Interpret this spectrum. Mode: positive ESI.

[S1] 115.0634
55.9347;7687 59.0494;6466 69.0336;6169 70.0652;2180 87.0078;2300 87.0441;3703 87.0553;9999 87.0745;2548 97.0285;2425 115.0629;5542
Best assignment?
Low-mass fragments fit 87.0553 C3H7N2O+, 87.0441 C4H7O2+, 70.0652 C4H8N+, 69.0336 C4H5O+, 59.0494 C3H7O+. Commonly read as 70.0652 (proline immonium), though other structures fit. No confident formula. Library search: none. Retention 3.3 min.

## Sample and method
Source: Homo sapiens
Preparation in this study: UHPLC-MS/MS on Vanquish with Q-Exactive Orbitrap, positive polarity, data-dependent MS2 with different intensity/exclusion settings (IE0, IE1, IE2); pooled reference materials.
Material: urine
Method: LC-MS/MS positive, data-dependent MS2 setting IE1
Treatment: nonsmokers
Dataset: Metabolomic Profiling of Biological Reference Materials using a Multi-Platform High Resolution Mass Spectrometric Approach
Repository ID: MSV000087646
